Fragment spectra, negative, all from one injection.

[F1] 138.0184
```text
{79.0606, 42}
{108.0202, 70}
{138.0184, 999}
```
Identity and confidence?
Likely inorganic or metal-containing ion. This scan alone may not settle the call. Eluted at 2305 s. CE 21.5.

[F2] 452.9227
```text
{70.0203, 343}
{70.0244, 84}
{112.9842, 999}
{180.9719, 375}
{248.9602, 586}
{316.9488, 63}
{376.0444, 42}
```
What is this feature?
Likely inorganic or metal-containing ion. Eluted at 2305 s. CE 21.5.

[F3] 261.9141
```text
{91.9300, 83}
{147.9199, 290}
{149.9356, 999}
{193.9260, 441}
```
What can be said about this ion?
Likely inorganic or metal-containing ion. This scan alone may not settle the call. Eluted at 2305 s. CE 21.5.

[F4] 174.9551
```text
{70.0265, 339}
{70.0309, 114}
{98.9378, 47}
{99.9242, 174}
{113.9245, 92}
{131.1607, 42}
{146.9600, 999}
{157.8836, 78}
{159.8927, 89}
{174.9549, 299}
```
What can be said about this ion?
Likely inorganic or metal-containing ion. This scan alone may not settle the call. Eluted at 2305 s. CE 21.5.

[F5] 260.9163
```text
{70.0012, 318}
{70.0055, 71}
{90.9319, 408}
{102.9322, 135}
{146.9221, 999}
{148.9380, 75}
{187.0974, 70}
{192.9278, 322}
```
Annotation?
Likely inorganic or metal-containing ion. Eluted at 2305 s. CE 21.5.

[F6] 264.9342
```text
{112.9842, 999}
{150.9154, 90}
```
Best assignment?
Likely inorganic or metal-containing ion. Eluted at 2305 s. CE 21.5.

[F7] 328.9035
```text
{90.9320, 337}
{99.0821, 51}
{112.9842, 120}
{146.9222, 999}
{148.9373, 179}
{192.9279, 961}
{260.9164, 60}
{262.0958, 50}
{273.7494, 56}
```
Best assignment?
Likely inorganic or metal-containing ion. Eluted at 2305 s. CE 21.5.

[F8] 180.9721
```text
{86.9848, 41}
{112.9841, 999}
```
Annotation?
Likely inorganic or metal-containing ion. Eluted at 2306 s. CE 21.5.

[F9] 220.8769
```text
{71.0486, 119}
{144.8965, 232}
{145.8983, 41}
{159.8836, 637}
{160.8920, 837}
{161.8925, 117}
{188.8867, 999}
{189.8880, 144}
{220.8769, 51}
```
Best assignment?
Likely inorganic or metal-containing ion. Eluted at 2306 s. CE 21.5.

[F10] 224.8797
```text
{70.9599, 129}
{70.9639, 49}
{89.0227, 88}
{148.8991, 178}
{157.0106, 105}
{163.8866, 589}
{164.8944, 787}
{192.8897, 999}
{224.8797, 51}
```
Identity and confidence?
Likely inorganic or metal-containing ion. Eluted at 2306 s. CE 21.5.

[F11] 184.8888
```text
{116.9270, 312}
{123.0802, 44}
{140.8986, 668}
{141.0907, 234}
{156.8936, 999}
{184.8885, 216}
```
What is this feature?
Neutral losses: CO to 156.8936, CO2 to 140.8986. Eluted at 2306 s. CE 21.5.

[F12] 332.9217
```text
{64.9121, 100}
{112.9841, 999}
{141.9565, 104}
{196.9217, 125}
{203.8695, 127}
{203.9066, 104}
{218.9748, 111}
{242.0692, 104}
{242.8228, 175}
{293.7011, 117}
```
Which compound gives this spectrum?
Likely inorganic or metal-containing ion. Eluted at 2306 s. CE 21.5.

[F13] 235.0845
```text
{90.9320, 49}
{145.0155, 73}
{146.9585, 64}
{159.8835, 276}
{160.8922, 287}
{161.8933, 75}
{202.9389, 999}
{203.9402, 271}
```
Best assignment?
Likely inorganic or metal-containing ion. The spectrum may be mixed. Eluted at 2306 s. CE 21.5.

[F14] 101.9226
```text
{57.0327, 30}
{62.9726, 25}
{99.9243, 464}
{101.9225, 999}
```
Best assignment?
Likely inorganic or metal-containing ion. This scan alone may not settle the call. The spectrum may be mixed. Eluted at 2306 s. CE 21.5.

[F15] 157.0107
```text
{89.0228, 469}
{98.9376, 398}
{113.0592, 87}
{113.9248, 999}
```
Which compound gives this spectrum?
Likely inorganic or metal-containing ion. The spectrum may be mixed. Eluted at 2307 s. CE 21.5.

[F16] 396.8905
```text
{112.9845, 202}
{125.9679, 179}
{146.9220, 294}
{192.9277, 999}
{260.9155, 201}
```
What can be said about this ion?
Likely inorganic or metal-containing ion. Eluted at 2307 s. CE 21.5.

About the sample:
Sample origin: Solanum lycopersicum
Instrument: Thermo Q Exactive Plus Orbitrap
Sample metadata: method: C30 reversed phase, negative mode; material: roots; extract: isopropanol/chloroform/methanol lipid extraction; treatment: control (no waterlogging); strain: Moneymaker; chromatography: Reversed phase; Thermo Accucore C30 (150 x 2.1mm,2.6um)
Data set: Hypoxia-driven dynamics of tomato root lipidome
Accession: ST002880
